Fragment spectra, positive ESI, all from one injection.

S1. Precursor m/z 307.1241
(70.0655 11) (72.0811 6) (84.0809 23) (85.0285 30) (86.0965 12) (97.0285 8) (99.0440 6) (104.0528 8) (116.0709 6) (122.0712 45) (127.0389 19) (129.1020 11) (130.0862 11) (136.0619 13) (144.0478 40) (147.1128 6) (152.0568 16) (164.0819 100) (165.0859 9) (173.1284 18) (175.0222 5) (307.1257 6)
Ion C14H19N4O2S+, likely [M]+ of C14H19N4O2S; structure open. RT = 0.5 min.
Assigned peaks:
- 307.1257 precursor
- 175.0222 C10H7OS+
- 164.0819 C8H10N3O+
- 147.1128 C6H15N2O2+
- 144.0478 C6H10NOS+
- 130.0862 C6H12NO2+
- 129.1020 C6H13N2O+
- 122.0712 C6H8N3+
- 116.0709 C5H10NO2+
- 104.0528 C4H10NS+
- 99.0440 C5H7O2+
- 97.0285 C5H5O2+
- 86.0965 C5H12N+
- 85.0285 C4H5O2+
- 84.0809 C5H10N+
- 72.0811 C4H10N+
- 70.0655 C4H8N+
Chance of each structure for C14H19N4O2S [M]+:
- CC(=O)Nc1nc(C)ncc1C[n+]1csc(CCO)c1C (in silico) (20%)
- CC(=O)OCCc1sc[n+](Cc2cnc(C)nc2N)c1C (7%)
- none of these (73%)

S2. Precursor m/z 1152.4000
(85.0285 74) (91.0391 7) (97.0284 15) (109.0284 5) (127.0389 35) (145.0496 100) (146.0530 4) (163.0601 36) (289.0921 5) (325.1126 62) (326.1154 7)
Low-mass fragments fit 91.0391 C3H7O3+, 85.0285 C4H5O2+. RT = 0.5 min

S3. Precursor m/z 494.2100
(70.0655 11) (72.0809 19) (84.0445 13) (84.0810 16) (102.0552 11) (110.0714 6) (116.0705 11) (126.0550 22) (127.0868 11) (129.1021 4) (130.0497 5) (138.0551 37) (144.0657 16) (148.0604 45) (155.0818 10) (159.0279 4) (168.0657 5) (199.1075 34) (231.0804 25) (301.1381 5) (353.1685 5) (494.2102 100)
Low-mass fragments fit 144.0657 C6H10NO3+, 130.0497 C5H8NO3+, 116.0705 C5H10NO2+, 102.0552 C4H8NO2+, 84.0810 C5H10N+, 84.0445 C4H6NO+, 72.0809 C4H10N+, 70.0655 C4H8N+. Commonly read as 84.0810 (lysine or pipecolate immonium), 84.0445 (glutamate or glutamine fragment), 70.0655 (proline immonium), though other structures fit. RT = 0.5 min

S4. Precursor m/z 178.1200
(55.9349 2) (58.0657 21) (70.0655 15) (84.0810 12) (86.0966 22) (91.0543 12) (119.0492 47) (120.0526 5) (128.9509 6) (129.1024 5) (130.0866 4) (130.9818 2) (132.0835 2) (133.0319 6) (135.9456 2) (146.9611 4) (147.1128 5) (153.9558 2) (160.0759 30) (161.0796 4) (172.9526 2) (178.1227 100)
Ion C11H16NO+, likely [M+H]+ of C11H15NO; structure open. RT = 0.5 min.
Assigned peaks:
- 178.1227 precursor
- 119.0492 C8H7O+ (C3H9N lost)
- 91.0543 C7H7+ (C4H9NO lost)
- 86.0966 C5H12N+ (C6H4O lost)
- 84.0810 C5H10N+ (C6H6O lost)
- 70.0655 C4H8N+
- 58.0657 C3H8N+

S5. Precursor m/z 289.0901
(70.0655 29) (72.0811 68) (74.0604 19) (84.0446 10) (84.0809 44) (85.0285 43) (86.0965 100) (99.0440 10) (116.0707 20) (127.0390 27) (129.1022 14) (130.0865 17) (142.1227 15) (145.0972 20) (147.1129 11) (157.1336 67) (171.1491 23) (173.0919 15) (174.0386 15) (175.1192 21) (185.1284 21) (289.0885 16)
Losses from the precursor: C6H10O5 to 127.0390. Low-mass fragments fit 116.0707 C5H10NO2+, 86.0965 C5H12N+, 85.0285 C4H5O2+, 84.0809 C5H10N+, 84.0446 C4H6NO+, 74.0604 C3H8NO+, 72.0811 C4H10N+, 70.0655 C4H8N+. Commonly read as 86.0965 (leucine or isoleucine immonium), 84.0809 (lysine or pipecolate immonium), 70.0655 (proline immonium), though other structures fit. RT = 0.5 min

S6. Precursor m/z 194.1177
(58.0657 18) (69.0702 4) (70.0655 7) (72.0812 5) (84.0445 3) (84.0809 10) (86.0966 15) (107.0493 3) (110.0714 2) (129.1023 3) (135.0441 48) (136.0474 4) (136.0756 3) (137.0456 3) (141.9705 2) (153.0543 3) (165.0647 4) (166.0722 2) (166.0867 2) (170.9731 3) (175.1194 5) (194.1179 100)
Ion C11H16NO2+, likely [M+H]+ of C11H15NO2; structure open. RT = 0.5 min.
Assigned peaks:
- 194.1179 precursor
- 166.0867 C9H12NO2+ (C2H4 lost)
- 136.0756 C8H10NO+ (C3H6O lost)
- 135.0441 C8H7O2+ (C3H9N lost)
- 107.0493 C7H7O+ (C4H9NO lost)
- 86.0966 C5H12N+
- 84.0809 C5H10N+
- 84.0445 C4H6NO+
- 72.0812 C4H10N+
- 70.0655 C4H8N+
- 69.0702 C5H9+
- 58.0657 C3H8N+

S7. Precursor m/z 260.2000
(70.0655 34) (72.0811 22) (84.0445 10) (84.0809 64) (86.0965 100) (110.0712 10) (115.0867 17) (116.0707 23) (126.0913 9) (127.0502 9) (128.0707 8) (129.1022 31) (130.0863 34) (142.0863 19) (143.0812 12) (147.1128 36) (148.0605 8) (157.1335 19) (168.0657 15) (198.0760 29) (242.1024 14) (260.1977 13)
Low-mass fragments fit 86.0965 C5H12N+, 84.0809 C5H10N+, 84.0445 C4H6NO+, 72.0811 C4H10N+, 70.0655 C4H8N+. Commonly read as 86.0965 (leucine or isoleucine immonium), 84.0809 (lysine or pipecolate immonium), 70.0655 (proline immonium), though other structures fit. RT = 0.5 min

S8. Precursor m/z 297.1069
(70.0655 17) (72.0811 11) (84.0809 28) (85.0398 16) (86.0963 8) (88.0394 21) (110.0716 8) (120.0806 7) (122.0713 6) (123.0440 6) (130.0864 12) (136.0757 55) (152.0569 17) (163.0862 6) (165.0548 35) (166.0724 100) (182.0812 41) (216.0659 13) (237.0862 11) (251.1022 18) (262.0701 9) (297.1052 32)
Ion formula C13H17N2O6+; adduct and structure open. Class: Carboxylic acids and derivatives. RT = 0.5 min.
Assigned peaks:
- 297.1052 precursor
- 262.0701 C13H12NO5+ (H2O + NH3 lost)
- 251.1022 C12H15N2O4+ (CH2O2 lost)
- 237.0862 C11H13N2O4+ (C2H4O2 lost)
- 216.0659 C12H10NO3+ (CH7NO3 lost)
- 182.0812 C9H12NO3+
- 165.0548 C9H9O3+
- 163.0862 C9H11N2O+
- 152.0569 C7H8N2O2+•
- 136.0757 C8H10NO+
- 130.0864 C6H12NO2+
- 123.0440 C7H7O2+
- 120.0806 C8H10N+
- 88.0394 C3H6NO2+
- 86.0963 C5H12N+
- 85.0398 C3H5N2O+
- 84.0809 C5H10N+
- 72.0811 C4H10N+
- 70.0655 C4H8N+

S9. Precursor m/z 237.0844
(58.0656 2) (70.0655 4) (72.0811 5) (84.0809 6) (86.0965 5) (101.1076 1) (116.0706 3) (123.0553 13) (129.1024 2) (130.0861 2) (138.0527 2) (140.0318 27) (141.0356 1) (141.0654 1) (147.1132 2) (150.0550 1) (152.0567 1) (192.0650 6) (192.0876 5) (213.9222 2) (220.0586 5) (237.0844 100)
Best ion formula, uncertain: C9H14N2NaO4+. RT = 0.5 min.
Assigned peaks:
- 237.0844 precursor
- 220.0586 C9H11NNaO4+ (NH3 lost)
- 150.0550 C8H8NO2+ (CH6NNaO2 lost)
- 141.0654 C6H9N2O2+ (C3H5NaO2 lost)
- 140.0318 C4H7NNaO3+ (C5H7NO lost)
- 138.0527 C5H9NNaO2+ (C4H5NO2 lost)
- 130.0861 C6H12NO2+
- 129.1024 C6H13N2O+
- 123.0553 C6H7N2O+
- 116.0706 C5H10NO2+
- 101.1076 C5H13N2+
- 86.0965 C5H12N+
- 84.0809 C5H10N+
- 72.0811 C4H10N+
- 70.0655 C4H8N+
- 58.0656 C3H8N+

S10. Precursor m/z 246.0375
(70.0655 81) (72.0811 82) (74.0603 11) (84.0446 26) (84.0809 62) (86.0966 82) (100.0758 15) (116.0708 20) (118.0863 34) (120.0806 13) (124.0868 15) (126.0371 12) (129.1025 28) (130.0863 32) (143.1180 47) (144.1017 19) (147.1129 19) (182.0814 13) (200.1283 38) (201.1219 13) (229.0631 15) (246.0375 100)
Ion formula C10H9NNaO5+; adduct and structure open. This ion alone may not settle the call. Much of the strong signal is not assigned to this ion. RT = 0.5 min

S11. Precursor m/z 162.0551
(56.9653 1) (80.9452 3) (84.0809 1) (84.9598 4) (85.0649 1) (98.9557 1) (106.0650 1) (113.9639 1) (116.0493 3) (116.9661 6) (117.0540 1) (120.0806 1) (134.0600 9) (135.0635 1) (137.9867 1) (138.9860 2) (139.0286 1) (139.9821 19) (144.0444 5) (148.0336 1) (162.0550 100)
Ion C9H8NO2+, likely [M+H]+ of C9H7NO2; structure open. RT = 0.5 min

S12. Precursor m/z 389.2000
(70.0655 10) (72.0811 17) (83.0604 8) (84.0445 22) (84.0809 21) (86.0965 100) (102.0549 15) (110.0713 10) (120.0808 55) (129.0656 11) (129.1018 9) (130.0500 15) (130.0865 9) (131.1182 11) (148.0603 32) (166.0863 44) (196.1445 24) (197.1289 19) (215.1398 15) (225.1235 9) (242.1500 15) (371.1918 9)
[M+H]+ of C16H28N4O7; a weak lead is Gln-Leu-Glu, CC(C)CC(NC(=O)C(N)CCC(N)=O)C(=O)NC(CCC(=O)O)C(=O)O or something close to it. This scan alone may not settle the call. RT = 0.5 min.
Assigned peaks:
- 371.1918 C16H27N4O6+ (H2O lost)
- 242.1500 C11H20N3O3+
- 225.1235 C11H17N2O3+
- 215.1398 C10H19N2O3+
- 197.1289 C10H17N2O2+
- 196.1445 C10H18N3O+
- 166.0863 C9H12NO2+
- 148.0603 C5H10NO4+
- 131.1182 C6H15N2O+
- 130.0865 C6H12NO2+
- 130.0500 C5H8NO3+
- 129.1018 C6H13N2O+
- 129.0656 C5H9N2O2+
- 120.0808 C8H10N+
- 110.0713 C5H8N3+
- 102.0549 C4H8NO2+
- 86.0965 C5H12N+
- 84.0809 C5H10N+
- 84.0445 C4H6NO+
- 83.0604 C4H7N2+
- 72.0811 C4H10N+
- 70.0655 C4H8N+
Chance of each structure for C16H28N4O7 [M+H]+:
- Gln-Leu-Glu, CC(C)CC(NC(=O)C(N)CCC(N)=O)C(=O)NC(CCC(=O)O)C(=O)O (33%)
- Gln-Ile-Glu, CCC(C)C(NC(=O)C(N)CCC(N)=O)C(=O)NC(CCC(=O)O)C(=O)O (3%)
- none of these (64%)

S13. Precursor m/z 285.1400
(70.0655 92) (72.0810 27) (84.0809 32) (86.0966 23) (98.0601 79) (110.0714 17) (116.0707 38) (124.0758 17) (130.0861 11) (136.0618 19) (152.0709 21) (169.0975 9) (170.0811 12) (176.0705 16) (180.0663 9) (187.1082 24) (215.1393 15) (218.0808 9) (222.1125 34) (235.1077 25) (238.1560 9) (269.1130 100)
Low-mass fragments fit 116.0707 C5H10NO2+, 86.0966 C5H12N+, 84.0809 C5H10N+, 72.0810 C4H10N+, 70.0655 C4H8N+. Commonly read as 86.0966 (leucine or isoleucine immonium), 84.0809 (lysine or pipecolate immonium), 70.0655 (proline immonium), though other structures fit. RT = 0.5 min

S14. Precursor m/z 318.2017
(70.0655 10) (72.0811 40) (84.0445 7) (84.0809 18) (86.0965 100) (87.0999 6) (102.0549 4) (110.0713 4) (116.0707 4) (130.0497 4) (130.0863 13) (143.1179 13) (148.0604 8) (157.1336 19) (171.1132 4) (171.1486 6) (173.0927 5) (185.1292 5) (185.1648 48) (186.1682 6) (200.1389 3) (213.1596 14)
Ion C14H28N3O5+, likely [M+H]+ of C14H27N3O5; structure open. This scan alone may not settle the call. RT = 0.5 min.
Assigned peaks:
- 213.1596 C11H21N2O2+
- 185.1648 C10H21N2O+
- 185.1292 C9H17N2O2+
- 173.0927 C7H13N2O3+
- 171.1486 C9H19N2O+
- 157.1336 C8H17N2O+
- 148.0604 C5H10NO4+
- 143.1179 C7H15N2O+
- 130.0863 C6H12NO2+
- 130.0497 C5H8NO3+
- 116.0707 C5H10NO2+
- 102.0549 C4H8NO2+
- 86.0965 C5H12N+
- 84.0809 C5H10N+
- 84.0445 C4H6NO+
- 72.0811 C4H10N+
- 70.0655 C4H8N+
Chance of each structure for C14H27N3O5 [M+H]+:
- Val-Ile-Ser, CCC(C)C(NC(=O)C(N)C(C)C)C(=O)NC(CO)C(=O)O (11%)
- Val-Leu-Ser, CC(C)CC(NC(=O)C(N)C(C)C)C(=O)NC(CO)C(=O)O (5%)
- Ile-Val-Ser, CCC(C)C(N)C(=O)NC(C(=O)NC(CO)C(=O)O)C(C)C (5%)
- Leu-Val-Ser, CC(C)CC(N)C(=O)NC(C(=O)NC(CO)C(=O)O)C(C)C (3%)
- none of these (76%)

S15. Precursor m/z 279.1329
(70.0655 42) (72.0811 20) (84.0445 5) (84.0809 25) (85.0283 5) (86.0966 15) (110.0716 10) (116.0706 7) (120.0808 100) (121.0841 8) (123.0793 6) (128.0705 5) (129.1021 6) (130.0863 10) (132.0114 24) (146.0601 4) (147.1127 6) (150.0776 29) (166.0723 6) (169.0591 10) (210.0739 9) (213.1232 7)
Ion C14H19N2O4+, likely [M+H]+ of C14H18N2O4; structure open. Class: Carboxylic acids and derivatives. This scan alone may not settle the call. RT = 0.5 min.
Assigned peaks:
- 213.1232 C10H17N2O3+ (C4H2O lost)
- 150.0776 C8H10N2O+•
- 147.1127 C6H15N2O2+
- 146.0601 C9H8NO+
- 130.0863 C6H12NO2+
- 129.1021 C6H13N2O+
- 128.0705 C6H10NO2+
- 123.0793 C8H11O+
- 120.0808 C8H10N+
- 116.0706 C5H10NO2+
- 86.0966 C5H12N+
- 85.0283 C4H5O2+
- 84.0809 C5H10N+
- 84.0445 C4H6NO+
- 72.0811 C4H10N+
- 70.0655 C4H8N+
Chance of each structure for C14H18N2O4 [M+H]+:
- tyrosyl-proline, NC(Cc1ccc(O)cc1)C(=O)N1CCCC1C(=O)O (30%)
- none of these (70%)

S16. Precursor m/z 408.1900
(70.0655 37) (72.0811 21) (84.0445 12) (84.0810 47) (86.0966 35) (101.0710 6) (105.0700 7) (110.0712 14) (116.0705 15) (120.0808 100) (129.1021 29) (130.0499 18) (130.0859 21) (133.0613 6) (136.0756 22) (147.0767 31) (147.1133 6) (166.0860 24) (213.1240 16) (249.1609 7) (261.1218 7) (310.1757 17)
[M+H]+ of C18H25N5O6; a weak lead is Phe-Asn-Gln, NC(=O)CCC(NC(=O)C(CC(N)=O)NC(=O)C(N)Cc1ccccc1)C(=O)O or something close to it. This scan alone may not settle the call. RT = 0.6 min.
Assigned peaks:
- 310.1757 C15H24N3O4+ (C3H2N2O2 lost)
- 249.1609 C14H21N2O2+
- 213.1240 C10H17N2O3+
- 166.0860 C9H12NO2+
- 147.1133 C6H15N2O2+
- 147.0767 C5H11N2O3+
- 136.0756 C8H10NO+
- 133.0613 C4H9N2O3+
- 130.0859 C6H12NO2+
- 130.0499 C5H8NO3+
- 129.1021 C6H13N2O+
- 120.0808 C8H10N+
- 116.0705 C5H10NO2+
- 110.0712 C5H8N3+
- 105.0700 C8H9+
- 101.0710 C4H9N2O+
- 86.0966 C5H12N+
- 84.0810 C5H10N+
- 84.0445 C4H6NO+
- 72.0811 C4H10N+
- 70.0655 C4H8N+
Chance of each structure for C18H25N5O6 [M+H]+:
- Phe-Asn-Gln, NC(=O)CCC(NC(=O)C(CC(N)=O)NC(=O)C(N)Cc1ccccc1)C(=O)O (58%)
- none of these (42%)

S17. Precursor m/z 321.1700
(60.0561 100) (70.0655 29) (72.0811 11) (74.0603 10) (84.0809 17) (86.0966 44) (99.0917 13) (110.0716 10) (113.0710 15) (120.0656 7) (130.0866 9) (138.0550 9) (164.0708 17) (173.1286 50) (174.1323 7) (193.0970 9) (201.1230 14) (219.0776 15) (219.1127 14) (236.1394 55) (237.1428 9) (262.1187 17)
Low-mass fragments fit 120.0656 C4H10NO3+, 113.0710 C5H9N2O+, 99.0917 C5H11N2+, 86.0966 C5H12N+, 84.0809 C5H10N+, 74.0603 C3H8NO+, 72.0811 C4H10N+, 70.0655 C4H8N+. Commonly read as 86.0966 (leucine or isoleucine immonium), 84.0809 (lysine or pipecolate immonium), 70.0655 (proline immonium), though other structures fit. RT = 0.6 min

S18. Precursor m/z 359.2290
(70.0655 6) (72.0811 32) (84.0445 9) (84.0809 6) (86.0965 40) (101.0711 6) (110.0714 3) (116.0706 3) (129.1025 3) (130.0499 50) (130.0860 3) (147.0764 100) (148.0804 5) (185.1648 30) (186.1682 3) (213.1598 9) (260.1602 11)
Ion C16H31N4O5+, likely [M+H]+ of C16H30N4O5; structure open. Class: Polypeptides. RT = 0.6 min.
Assigned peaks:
- 260.1602 C11H22N3O4+ (C5H9NO lost)
- 213.1598 C11H21N2O2+
- 185.1648 C10H21N2O+
- 147.0764 C5H11N2O3+
- 130.0499 C5H8NO3+
- 101.0711 C4H9N2O+
- 86.0965 C5H12N+
- 84.0809 C5H10N+
- 84.0445 C4H6NO+
- 72.0811 C4H10N+
- 70.0655 C4H8N+
Chance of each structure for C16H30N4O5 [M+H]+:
- Val-Leu-Gln, CC(C)CC(NC(=O)C(N)C(C)C)C(=O)NC(CCC(N)=O)C(=O)O (21%)
- Val-Ile-Gln, CCC(C)C(NC(=O)C(N)C(C)C)C(=O)NC(CCC(N)=O)C(=O)O (12%)
- none of these (67%)

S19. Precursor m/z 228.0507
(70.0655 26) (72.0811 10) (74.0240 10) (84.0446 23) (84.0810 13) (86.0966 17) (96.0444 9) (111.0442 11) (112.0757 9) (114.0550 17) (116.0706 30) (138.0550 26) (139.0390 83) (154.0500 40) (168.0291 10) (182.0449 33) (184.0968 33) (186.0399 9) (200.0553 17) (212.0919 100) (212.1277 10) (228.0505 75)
Ion C9H10NO6+, likely [M+H]+ of C9H9NO6; structure open. RT = 0.6 min.
Assigned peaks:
- 228.0505 precursor
- 200.0553 C8H10NO5+ (CO lost)
- 186.0399 C7H8NO5+ (C2H2O lost)
- 182.0449 C8H8NO4+ (CH2O2 lost)
- 168.0291 C7H6NO4+ (C2H4O2 lost)
- 154.0500 C7H8NO3+ (C2H2O3 lost)
- 139.0390 C7H7O3+ (C2H3NO3 lost)
- 138.0550 C7H8NO2+ (C2H2O4 lost)
- 114.0550 C5H8NO2+
- 112.0757 C6H10NO+
- 111.0442 C6H7O2+
- 96.0444 C5H6NO+
- 84.0446 C4H6NO+
- 74.0240 C2H4NO2+

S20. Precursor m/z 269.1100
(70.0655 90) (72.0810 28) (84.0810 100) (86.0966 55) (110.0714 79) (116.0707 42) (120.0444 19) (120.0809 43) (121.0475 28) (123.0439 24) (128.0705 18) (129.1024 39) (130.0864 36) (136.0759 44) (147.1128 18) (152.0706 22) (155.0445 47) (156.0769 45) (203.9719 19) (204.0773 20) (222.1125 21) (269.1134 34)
Ion C10H18N2NaO5+, likely [M+Na]+ of C10H18N2O5; structure open. Class: Carboxylic acids and derivatives. This ion alone may not settle the call. RT = 0.6 min.
Assigned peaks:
- 269.1134 precursor
- 155.0445 C6H7N2O3+
- 152.0706 C8H10NO2+
- 147.1128 C6H15N2O2+
- 136.0759 C8H10NO+
- 130.0864 C6H12NO2+
- 129.1024 C6H13N2O+
- 128.0705 C6H10NO2+
- 123.0439 C7H7O2+
- 120.0809 C8H10N+
- 120.0444 C7H6NO+
- 116.0707 C5H10NO2+
- 86.0966 C5H12N+
- 84.0810 C5H10N+
- 72.0810 C4H10N+
- 70.0655 C4H8N+

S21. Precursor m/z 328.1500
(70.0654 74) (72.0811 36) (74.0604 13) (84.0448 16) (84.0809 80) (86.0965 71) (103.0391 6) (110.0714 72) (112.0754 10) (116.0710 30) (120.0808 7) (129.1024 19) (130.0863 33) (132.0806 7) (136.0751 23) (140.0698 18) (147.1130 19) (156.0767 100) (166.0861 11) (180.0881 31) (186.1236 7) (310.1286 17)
Ion C14H22N3O6+, likely [M+H]+ of C14H21N3O6; structure open. RT = 0.6 min.
Assigned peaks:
- 186.1236 C8H16N3O2+
- 180.0881 C6H14NO5+
- 166.0861 C9H12NO2+
- 156.0767 C6H10N3O2+
- 147.1130 C6H15N2O2+
- 140.0698 C7H10NO2+
- 136.0751 C8H10NO+
- 132.0806 C9H10N+
- 130.0863 C6H12NO2+
- 129.1024 C6H13N2O+
- 120.0808 C8H10N+
- 116.0710 C5H10NO2+
- 110.0714 C5H8N3+
- 103.0391 C4H7O3+
- 86.0965 C5H12N+
- 84.0809 C5H10N+
- 84.0448 C4H6NO+
- 74.0604 C3H8NO+
- 72.0811 C4H10N+
- 70.0654 C4H8N+

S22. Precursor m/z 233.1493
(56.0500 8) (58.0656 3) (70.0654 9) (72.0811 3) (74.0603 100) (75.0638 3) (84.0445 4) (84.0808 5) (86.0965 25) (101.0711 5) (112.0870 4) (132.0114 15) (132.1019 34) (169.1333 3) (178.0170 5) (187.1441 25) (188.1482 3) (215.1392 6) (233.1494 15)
Ion C10H21N2O4+, likely [M+H]+ of C10H20N2O4; structure open. Class: Carboxylic acids and derivatives. RT = 0.6 min.
Assigned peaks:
- 233.1494 precursor
- 215.1392 C10H19N2O3+ (H2O lost)
- 187.1441 C9H19N2O2+ (CH2O2 lost)
- 132.1019 C6H14NO2+
- 101.0711 C4H9N2O+
- 86.0965 C5H12N+
- 84.0808 C5H10N+
- 74.0603 C3H8NO+
- 70.0654 C4H8N+
- 56.0500 C3H6N+
Chance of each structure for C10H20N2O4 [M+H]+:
- Threonylleucine, CC(C)CC(NC(=O)C(N)C(C)O)C(=O)O (30%)
- Thr-Ile, CCC(C)C(NC(=O)C(N)C(C)O)C(=O)O (10%)
- none of these (60%)

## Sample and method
Sample origin: Mus musculus
Instrument: Q Exactive
Study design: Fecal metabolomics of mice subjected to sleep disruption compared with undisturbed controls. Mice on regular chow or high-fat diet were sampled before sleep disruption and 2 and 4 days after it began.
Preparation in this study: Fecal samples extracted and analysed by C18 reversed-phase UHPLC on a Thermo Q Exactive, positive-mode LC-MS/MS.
Sample: treatment: control (no sleep disruption); medium: regular chow diet; material: feces; method: C18 RP UHPLC, Q Exactive, positive mode; latitude and longitude as deposited: 42.06 N, 87.67 W; time: day 2 of sleep disruption; strain: C57BL/6N
Data set: ONR MouseStudy
